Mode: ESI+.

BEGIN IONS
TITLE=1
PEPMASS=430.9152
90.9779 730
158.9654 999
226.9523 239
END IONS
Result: Reads as inorganic or metal-containing ion. Retention 729 s.

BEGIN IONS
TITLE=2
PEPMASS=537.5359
80.9513 76
129.9882 73
281.2968 170 C18H37N2+
282.2818 999 C18H36NO+
283.2852 137
299.3071 67 C18H39N2O+
318.7930 200
319.7955 83
325.8127 52
363.7869 140
379.7861 47
381.8018 224
397.7931 47
408.7925 138
426.7981 157
453.7823 106
471.7953 100
END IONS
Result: Ion formula probably C34H69N2O2+. Retention 687 s.
Ranked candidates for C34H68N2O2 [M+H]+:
- N-[2-(hexadecanoylamino)ethyl]hexadecanamide, CCCCCCCCCCCCCCCC(=O)NCCNC(=O)CCCCCCCCCCCCCCC 30%
- other 70%

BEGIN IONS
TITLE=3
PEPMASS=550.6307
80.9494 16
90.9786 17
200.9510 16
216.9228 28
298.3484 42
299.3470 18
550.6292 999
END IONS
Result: Reads as inorganic or metal-containing ion. Retention 717 s.

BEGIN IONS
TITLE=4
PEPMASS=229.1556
70.0661 171 C4H8N+
96.0823 57 C6H10N+
114.0557 85 C5H8NO2+
114.0926 45 C6H12NO+
116.0716 53 C5H10NO2+
124.0772 48 C7H10NO+
142.0870 999 C7H12NO2+ loss of C4H9NO
143.0905 72
229.1550 921 C11H21N2O3+ precursor
END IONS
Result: [M]+ of C11H21N2O3; best candidate, uncertain: Tmap, CC(C(=O)N1CCCC1C(=O)[O-])[N+](C)(C)C. Retention 20 s.
Ranked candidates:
- Tmap, CC(C(=O)N1CCCC1C(=O)[O-])[N+](C)(C)C as [M]+ 68%
- C[N+](C)(C)CCC(=O)N1CCCC1C(=O)O as [M]+ (in silico) 3%
- other 29%

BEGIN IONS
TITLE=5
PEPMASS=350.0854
152.0709 66
174.0534 999 C8H9NNaO2+
175.0567 138
350.0846 128 C14H17NNaO8+ precursor
END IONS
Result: [M+Na]+ of C14H17NO8; probably Acetaminophen glucuronide, CC(=O)Nc1ccc(OC2OC(C(=O)O)C(O)C(O)C2O)cc1 or a near isomer. Likely class: Organooxygen compounds. Retention 26 s.
Ranked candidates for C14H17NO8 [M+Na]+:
- Acetaminophen glucuronide, CC(=O)Nc1ccc(OC2OC(C(=O)O)C(O)C(O)C2O)cc1 89%
- other 11%

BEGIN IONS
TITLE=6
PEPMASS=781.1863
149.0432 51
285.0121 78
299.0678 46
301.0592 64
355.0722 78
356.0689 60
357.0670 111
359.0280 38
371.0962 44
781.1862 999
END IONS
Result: Reads as siloxane background ion. This scan alone may not settle the call. Retention 606 s.

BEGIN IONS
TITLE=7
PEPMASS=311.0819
92.0512 148 C6H6N+ (piece *c1ccc(N)cc1)
108.0455 285 C6H6NO+
154.0625 102 C6H8N3O2+ (piece *Nc1cc(OC)nc(OC)n1)
155.0697 42
156.0125 362 C6H6NO2S+ (piece *S(=O)(=O)c1ccc(N)cc1)
156.0777 999 C6H10N3O2+ (piece *Nc1cc(OC)nc(OC)n1)
157.0806 60
173.0592 66
218.0247 71 C6H8N3O4S+ (piece *S(=O)(=O)Nc1cc(OC)nc(OC)n1)
230.0829 53
245.1041 135 C12H13N4O2+ loss of H2O2S
311.0816 218 C12H15N4O4S+ precursor
END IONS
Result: [M+H]+ of C12H14N4O4S, probably Sulfadimethoxine, COc1cc(NS(=O)(=O)c2ccc(N)cc2)nc(OC)n1. Likely class: Benzene and substituted derivatives. Retention 234 s.
Ranked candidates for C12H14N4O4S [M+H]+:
- Sulfadimethoxine, COc1cc(NS(=O)(=O)c2ccc(N)cc2)nc(OC)n1 79%
- sulphamoprine, COc1cc(OC)nc(NS(=O)(=O)c2ccc(N)cc2)n1 9%
- Sulfadoxine, COc1ncnc(NS(=O)(=O)c2ccc(N)cc2)c1OC 5%
- other 7%

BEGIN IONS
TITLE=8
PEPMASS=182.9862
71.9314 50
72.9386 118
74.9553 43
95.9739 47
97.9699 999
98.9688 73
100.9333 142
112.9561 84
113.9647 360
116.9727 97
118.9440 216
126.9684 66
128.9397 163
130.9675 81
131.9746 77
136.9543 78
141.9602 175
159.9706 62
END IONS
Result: Reads as inorganic or metal-containing ion. Retention 741 s.

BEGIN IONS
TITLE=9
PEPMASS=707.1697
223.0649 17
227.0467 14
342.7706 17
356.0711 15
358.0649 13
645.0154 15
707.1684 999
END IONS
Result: Reads as siloxane background ion. This scan alone may not settle the call. Retention 575 s.

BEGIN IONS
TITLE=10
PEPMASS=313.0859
130.0532 79
133.0502 65 C5H9O4+
140.0176 999 C6H6NOS+
141.0191 75
149.0066 160 C8H5OS+
149.0592 68 C9H9O2+
166.0333 977 C8H8NOS+
167.0191 51 C8H7O2S+
167.0360 94
182.0285 284 C8H8NO2S+ (piece *Sc1cc(NC(C)=O)ccc1O)
194.0278 78 C9H8NO2S+
208.0436 768 C10H10NO2S+
209.0456 101
210.0377 52
225.0683 51
229.0638 41
END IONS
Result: [M+H]+ of C13H16N2O5S, probably Acetaminophen mercapturate, CC(=O)Nc1ccc(O)c(SCC(NC(C)=O)C(=O)O)c1. Likely class: Carboxylic acids and derivatives. Retention 112 s.
Ranked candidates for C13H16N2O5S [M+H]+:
- Acetaminophen mercapturate, CC(=O)Nc1ccc(O)c(SCC(NC(C)=O)C(=O)O)c1 79%
- other 21%

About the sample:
Species: Homo sapiens
Acquired on: maXis
Material: urine
Clinical group: pregnant
Method: C18 RP-UHPLC, positive, Bruker maXis Impact
Treatment: before probiotic supplement
Data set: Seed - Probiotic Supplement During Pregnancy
